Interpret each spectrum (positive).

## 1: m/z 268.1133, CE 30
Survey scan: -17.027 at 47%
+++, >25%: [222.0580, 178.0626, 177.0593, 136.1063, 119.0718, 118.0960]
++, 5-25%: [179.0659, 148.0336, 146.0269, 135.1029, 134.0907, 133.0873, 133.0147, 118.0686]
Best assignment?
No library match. No formula scored well. It comes off at 7.9 min.

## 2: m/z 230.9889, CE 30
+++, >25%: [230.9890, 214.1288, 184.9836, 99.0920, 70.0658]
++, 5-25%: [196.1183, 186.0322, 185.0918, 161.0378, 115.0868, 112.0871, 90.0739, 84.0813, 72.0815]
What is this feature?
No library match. No formula scored well. Mass differences fit CH2O2 to 184.9836. The spectrum may be mixed. It comes off at 8.2 min.

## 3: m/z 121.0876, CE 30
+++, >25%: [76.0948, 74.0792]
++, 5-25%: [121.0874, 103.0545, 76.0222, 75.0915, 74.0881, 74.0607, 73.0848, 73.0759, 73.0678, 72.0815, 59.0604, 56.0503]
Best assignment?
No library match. No formula scored well. Mass differences fit CH4S to 73.0848. Low-mass fragments fit 72.0815 C4H10N+, 56.0503 C3H6N+. It comes off at 8.2 min.

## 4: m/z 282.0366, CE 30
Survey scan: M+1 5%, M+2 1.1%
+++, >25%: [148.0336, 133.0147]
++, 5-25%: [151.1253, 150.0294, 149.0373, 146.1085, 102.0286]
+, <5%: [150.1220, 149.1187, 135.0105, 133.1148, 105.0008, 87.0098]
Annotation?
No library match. Ranked ion formulas (unconfirmed): C11H12N3O2S2+ (score 0.54, explains 62%). If right, neutral C11H11N3O2S2, [M+H]+. Assuming C11H12N3O2S2+: assigned ions: 150.0294 C6H4N3O2+, 133.0147 C5H9S2+, 105.0008 C3H5O2S+. It comes off at 7.6 min.

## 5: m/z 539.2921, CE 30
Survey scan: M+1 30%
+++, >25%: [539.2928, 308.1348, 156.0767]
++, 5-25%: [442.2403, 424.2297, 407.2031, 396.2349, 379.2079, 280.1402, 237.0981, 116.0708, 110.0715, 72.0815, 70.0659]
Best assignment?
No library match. Ranked ion formulas (unconfirmed): C22H43N4O11+ (score 0.64, explains 87%). Assuming C22H43N4O11+: peaks explained: 442.2403 C17H36N3O10+, 424.2297 C17H34N3O9+, 407.2031 C17H31N2O9+, 396.2349 C16H34N3O8+, 379.2079 C16H31N2O8+, 308.1348 C12H22NO8+, 280.1402 C11H22NO7+, 156.0767 C6H10N3O2+, 116.0708 C5H10NO2+, 110.0715 C5H8N3+, 72.0815 C4H10N+, 70.0659 C4H8N+. It comes off at 8.1 min.

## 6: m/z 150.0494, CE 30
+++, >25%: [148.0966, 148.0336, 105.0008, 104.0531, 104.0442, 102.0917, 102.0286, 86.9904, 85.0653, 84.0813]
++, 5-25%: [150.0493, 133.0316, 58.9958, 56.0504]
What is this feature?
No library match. No formula scored well. Mass differences fit CH2O2 to 104.0442. The spectrum may be mixed. It comes off at 8.2 min.

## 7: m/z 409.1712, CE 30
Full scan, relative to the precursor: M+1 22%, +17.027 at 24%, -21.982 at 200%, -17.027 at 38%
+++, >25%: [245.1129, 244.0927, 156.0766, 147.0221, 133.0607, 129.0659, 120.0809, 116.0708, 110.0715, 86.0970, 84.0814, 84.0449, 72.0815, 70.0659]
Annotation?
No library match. No formula scored well. Low-mass fragments fit 156.0766 C6H10N3O2+, 129.0659 C5H9N2O2+, 120.0809 C8H10N+, 116.0708 C5H10NO2+, 86.0970 C5H12N+, 84.0814 C5H10N+, 84.0449 C4H6NO+, 72.0815 C4H10N+, 70.0659 C4H8N+. Possible markers: 120.0809 (phenylalanine immonium), 86.0970 (leucine or isoleucine immonium), 84.0814 (lysine or pipecolate immonium). It comes off at 8.1 min.

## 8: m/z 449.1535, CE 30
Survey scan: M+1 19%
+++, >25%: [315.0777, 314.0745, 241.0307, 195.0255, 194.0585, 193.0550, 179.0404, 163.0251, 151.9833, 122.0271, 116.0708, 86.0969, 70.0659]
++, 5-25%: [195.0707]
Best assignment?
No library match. No formula scored well. Low-mass fragments fit 116.0708 C5H10NO2+, 86.0969 C5H12N+, 70.0659 C4H8N+. Possible markers: 86.0969 (leucine or isoleucine immonium), 70.0659 (proline immonium). It comes off at 8.2 min.

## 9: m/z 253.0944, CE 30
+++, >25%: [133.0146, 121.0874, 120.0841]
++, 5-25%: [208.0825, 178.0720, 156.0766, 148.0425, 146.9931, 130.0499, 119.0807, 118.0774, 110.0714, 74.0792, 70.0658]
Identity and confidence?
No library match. No formula scored well. Low-mass fragments fit 156.0766 C6H10N3O2+, 130.0499 C5H8NO3+, 110.0714 C5H8N3+, 70.0658 C4H8N+. The spectrum may be mixed. It comes off at 8.2 min.

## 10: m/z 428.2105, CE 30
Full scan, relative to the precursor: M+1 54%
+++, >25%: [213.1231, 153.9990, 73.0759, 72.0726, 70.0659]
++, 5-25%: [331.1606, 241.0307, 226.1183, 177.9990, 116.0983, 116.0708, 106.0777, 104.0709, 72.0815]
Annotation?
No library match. No formula scored well. Low-mass fragments fit 116.0708 C5H10NO2+, 104.0709 C4H10NO2+, 73.0759 C3H9N2+, 72.0815 C4H10N+, 70.0659 C4H8N+. Possible markers: 70.0659 (proline immonium). It comes off at 8.1 min.

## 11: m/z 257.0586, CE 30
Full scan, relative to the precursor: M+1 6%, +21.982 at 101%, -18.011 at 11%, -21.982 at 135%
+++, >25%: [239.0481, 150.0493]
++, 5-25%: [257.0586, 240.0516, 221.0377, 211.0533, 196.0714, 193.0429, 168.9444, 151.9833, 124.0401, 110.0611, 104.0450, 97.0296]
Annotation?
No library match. Ranked ion formulas (unconfirmed): C10H13N2O4S+ (score 0.48, explains 49%). Mass differences fit H2O to 239.0481, 2 H2O to 221.0377, CH2O2 to 211.0533, CH2O2 + H2O to 193.0429. Low-mass fragments fit 124.0401 C6H6NO2+, 110.0611 C6H8NO+. It comes off at 8.2 min.

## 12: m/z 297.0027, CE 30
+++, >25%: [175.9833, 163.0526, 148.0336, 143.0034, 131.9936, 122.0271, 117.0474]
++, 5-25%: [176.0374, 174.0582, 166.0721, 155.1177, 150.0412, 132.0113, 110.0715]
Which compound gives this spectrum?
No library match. No formula scored well. The spectrum may be mixed. It comes off at 7.9 min.

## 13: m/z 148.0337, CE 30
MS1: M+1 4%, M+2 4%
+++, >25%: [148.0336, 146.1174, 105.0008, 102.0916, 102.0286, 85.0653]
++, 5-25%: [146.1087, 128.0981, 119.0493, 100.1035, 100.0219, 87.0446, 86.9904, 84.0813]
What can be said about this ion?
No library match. No formula scored well. Mass differences fit CH2O2 to 102.0286. It comes off at 7.7 min.

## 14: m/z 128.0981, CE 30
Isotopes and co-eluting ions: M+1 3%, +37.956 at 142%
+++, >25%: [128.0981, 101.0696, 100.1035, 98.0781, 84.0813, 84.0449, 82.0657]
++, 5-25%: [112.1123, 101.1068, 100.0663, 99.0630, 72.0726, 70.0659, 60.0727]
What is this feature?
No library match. No formula scored well. Mass differences fit CO to 100.1035, C2H4 to 100.0663. It comes off at 7.6 min.

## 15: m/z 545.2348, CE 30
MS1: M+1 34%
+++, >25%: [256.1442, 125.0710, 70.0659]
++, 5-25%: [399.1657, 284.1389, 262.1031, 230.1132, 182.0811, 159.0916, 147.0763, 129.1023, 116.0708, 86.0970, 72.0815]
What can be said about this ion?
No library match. No formula scored well. Low-mass fragments fit 159.0916 C10H11N2+, 147.0763 C5H11N2O3+, 116.0708 C5H10NO2+, 86.0970 C5H12N+, 72.0815 C4H10N+, 70.0659 C4H8N+. Possible markers: 159.0916 (tryptophan immonium), 86.0970 (leucine or isoleucine immonium), 70.0659 (proline immonium). It comes off at 7.6 min.

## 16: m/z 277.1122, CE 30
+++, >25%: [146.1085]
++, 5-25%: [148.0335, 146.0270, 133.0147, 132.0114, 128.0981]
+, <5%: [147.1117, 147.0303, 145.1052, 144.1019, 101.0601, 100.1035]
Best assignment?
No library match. No formula scored well. It comes off at 7.7 min.

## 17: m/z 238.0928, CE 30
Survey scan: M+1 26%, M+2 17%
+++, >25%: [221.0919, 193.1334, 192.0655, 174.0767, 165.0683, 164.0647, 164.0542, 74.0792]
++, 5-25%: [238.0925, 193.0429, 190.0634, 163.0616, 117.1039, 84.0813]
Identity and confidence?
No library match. No formula scored well. Mass differences fit CH2O2 + H2O to 174.0767, C2H5NO2 to 163.0616. It comes off at 8.2 min.

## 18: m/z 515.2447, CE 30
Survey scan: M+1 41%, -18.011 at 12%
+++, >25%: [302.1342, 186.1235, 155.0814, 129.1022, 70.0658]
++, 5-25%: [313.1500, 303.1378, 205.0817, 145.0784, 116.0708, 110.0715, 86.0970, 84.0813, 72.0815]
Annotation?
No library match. No formula scored well. Low-mass fragments fit 116.0708 C5H10NO2+, 110.0715 C5H8N3+, 86.0970 C5H12N+, 84.0813 C5H10N+, 72.0815 C4H10N+, 70.0658 C4H8N+. Possible markers: 86.0970 (leucine or isoleucine immonium), 70.0658 (proline immonium). It comes off at 8.1 min.

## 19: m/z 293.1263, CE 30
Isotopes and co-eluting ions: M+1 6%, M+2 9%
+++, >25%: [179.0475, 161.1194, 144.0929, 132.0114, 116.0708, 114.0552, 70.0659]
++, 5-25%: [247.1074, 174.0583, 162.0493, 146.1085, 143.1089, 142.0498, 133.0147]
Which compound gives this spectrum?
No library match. No formula scored well. Low-mass fragments fit 142.0498 C6H8NO3+, 116.0708 C5H10NO2+, 114.0552 C5H8NO2+, 70.0659 C4H8N+. Possible markers: 70.0659 (proline immonium). It comes off at 7.9 min.

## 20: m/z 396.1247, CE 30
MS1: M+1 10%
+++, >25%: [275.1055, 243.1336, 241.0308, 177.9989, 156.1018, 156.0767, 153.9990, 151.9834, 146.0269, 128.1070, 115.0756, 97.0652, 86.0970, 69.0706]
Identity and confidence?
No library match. Ranked ion formulas (unconfirmed): C14H26N3O6S2+ (score 0.10, explains 96%). Low-mass fragments fit 156.0767 C6H10N3O2+, 115.0756 C6H11O2+, 97.0652 C6H9O+, 86.0970 C5H12N+, 69.0706 C5H9+. Possible markers: 86.0970 (leucine or isoleucine immonium). It comes off at 8.0 min.

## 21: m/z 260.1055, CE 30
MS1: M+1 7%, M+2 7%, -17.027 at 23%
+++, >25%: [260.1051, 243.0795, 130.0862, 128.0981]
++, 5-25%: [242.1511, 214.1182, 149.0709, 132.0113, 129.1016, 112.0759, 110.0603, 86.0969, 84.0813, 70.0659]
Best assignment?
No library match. No formula scored well. Mass differences fit NH3 to 243.0795. Low-mass fragments fit 112.0759 C6H10NO+, 110.0603 C6H8NO+, 86.0969 C5H12N+, 84.0813 C5H10N+, 70.0659 C4H8N+. Possible markers: 86.0969 (leucine or isoleucine immonium), 84.0813 (lysine or pipecolate immonium). It comes off at 7.6 min.

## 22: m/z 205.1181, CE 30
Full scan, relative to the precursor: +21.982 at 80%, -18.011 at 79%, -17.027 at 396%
+++, >25%: [205.1182 [C8H17N2O4+ (precursor)], 188.0703, 160.0968 [C7H14NO3+], 160.0426, 158.0813 [C7H12NO3+], 146.0599, 140.0705 [C7H10NO2+], 133.0607 [C4H9N2O3+], 130.0863 [C6H12NO2+], 116.0803, 70.0659 [C4H8N+]]
++, 5-25%: [187.0711, 126.0551 [C6H8NO2+], 72.0815 [C4H10N+]]
Which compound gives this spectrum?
Likely formula C8H16N2O4 ([M+H]+, ion C8H17N2O4+). A better scan would help confirm this. Confidence 0.85. It comes off at 7.5 min.

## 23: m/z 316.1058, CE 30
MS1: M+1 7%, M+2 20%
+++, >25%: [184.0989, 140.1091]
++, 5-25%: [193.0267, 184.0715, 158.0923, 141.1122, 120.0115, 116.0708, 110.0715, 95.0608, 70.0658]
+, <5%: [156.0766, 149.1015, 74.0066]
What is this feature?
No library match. No formula scored well. Low-mass fragments fit 158.0923 C6H12N3O2+, 116.0708 C5H10NO2+, 110.0715 C5H8N3+, 95.0608 C5H7N2+, 70.0658 C4H8N+. It comes off at 8.1 min.

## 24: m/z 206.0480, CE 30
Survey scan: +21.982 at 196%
+++, >25%: [206.0480 [C7H12NO4S+ (precursor)], 160.0426 [C6H10NO2S+]]
++, 5-25%: [188.0702, 163.0889, 129.1022, 117.1039, 104.0531 [C4H10NS+], 84.0813 [C5H10N+], 82.0657 [C5H8N+], 76.0949, 74.0792, 72.0815 [C4H10N+], 70.0659 [C4H8N+], 56.0504 [C3H6N+]]
Which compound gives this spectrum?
Likely formula C7H11NO4S ([M+H]+, ion C7H12NO4S+). Confidence 0.79. It comes off at 8.0 min.
Structure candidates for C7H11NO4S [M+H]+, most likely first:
- Telmesteine, CCOC(=O)N1CSCC1C(=O)O 0.26
- 1,4-thiazepane-3,5-dicarboxylic acid, O=C(O)C1CCSCC(C(=O)O)N1 0.10
- other 0.64

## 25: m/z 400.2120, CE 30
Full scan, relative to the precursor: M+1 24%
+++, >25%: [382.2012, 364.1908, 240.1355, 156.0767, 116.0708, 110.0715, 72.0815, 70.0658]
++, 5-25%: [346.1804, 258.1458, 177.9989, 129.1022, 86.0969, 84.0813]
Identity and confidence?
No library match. No formula scored well. Mass differences fit H2O to 382.2012, 2 H2O to 364.1908, 3 H2O to 346.1804. Low-mass fragments fit 156.0767 C6H10N3O2+, 116.0708 C5H10NO2+, 86.0969 C5H12N+, 84.0813 C5H10N+, 72.0815 C4H10N+, 70.0658 C4H8N+. Possible markers: 86.0969 (leucine or isoleucine immonium), 84.0813 (lysine or pipecolate immonium), 70.0658 (proline immonium). It comes off at 8.1 min.

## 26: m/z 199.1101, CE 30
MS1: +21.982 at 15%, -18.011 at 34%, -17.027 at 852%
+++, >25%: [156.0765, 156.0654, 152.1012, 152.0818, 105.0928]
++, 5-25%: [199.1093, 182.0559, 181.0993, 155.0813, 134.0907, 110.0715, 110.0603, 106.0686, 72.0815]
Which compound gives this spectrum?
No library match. No formula scored well. Mass differences fit H2O to 181.0993. Low-mass fragments fit 72.0815 C4H10N+. It comes off at 8.0 min.

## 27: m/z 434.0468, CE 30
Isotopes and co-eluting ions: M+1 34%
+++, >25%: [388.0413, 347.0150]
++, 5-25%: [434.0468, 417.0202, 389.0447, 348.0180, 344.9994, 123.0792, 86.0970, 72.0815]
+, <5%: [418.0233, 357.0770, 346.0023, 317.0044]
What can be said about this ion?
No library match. No formula scored well. Mass differences fit NH3 to 417.0202, CH2O2 to 388.0413. Low-mass fragments fit 86.0970 C5H12N+, 72.0815 C4H10N+. It comes off at 7.8 min.

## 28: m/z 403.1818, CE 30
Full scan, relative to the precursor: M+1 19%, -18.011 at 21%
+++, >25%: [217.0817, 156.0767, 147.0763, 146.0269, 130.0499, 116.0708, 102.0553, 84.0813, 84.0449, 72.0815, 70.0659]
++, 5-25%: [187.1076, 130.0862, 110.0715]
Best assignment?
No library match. Ranked ion formulas (unconfirmed): C16H27N4O8+ (score 0.53, explains 92%). If right, neutral C16H26N4O8, [M+H]+. Assuming C16H27N4O8+: peaks explained: 217.0817 C8H13N2O5+, 187.1076 C8H15N2O3+, 156.0767 C6H10N3O2+, 147.0763 C5H11N2O3+, 130.0862 C6H12NO2+, 130.0499 C5H8NO3+, 116.0708 C5H10NO2+, 110.0715 C5H8N3+, 102.0553 C4H8NO2+, 84.0813 C5H10N+, 84.0449 C4H6NO+, 72.0815 C4H10N+, 70.0659 C4H8N+. It comes off at 8.2 min.

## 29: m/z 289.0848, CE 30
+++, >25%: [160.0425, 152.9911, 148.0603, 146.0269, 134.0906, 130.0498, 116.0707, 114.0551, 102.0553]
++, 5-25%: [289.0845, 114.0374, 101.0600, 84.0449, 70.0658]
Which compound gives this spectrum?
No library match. No formula scored well. Mass differences fit C5H7NO3 to 160.0425. Low-mass fragments fit 130.0498 C5H8NO3+, 116.0707 C5H10NO2+, 114.0551 C5H8NO2+, 102.0553 C4H8NO2+, 101.0600 C5H9O2+, 84.0449 C4H6NO+, 70.0658 C4H8N+. Possible markers: 84.0449 (glutamate or glutamine fragment). The spectrum may be mixed. It comes off at 8.1 min.

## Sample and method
Organism: Mus musculus gut microbiota
MS platform: Thermo Q Exactive Orbitrap
Sample: method: HILIC positive mode; material: culture medium of fecal microbiota; treatment: 13C-inulin; dose: 4 g/L; time: 24 h; matrix: Media
Project: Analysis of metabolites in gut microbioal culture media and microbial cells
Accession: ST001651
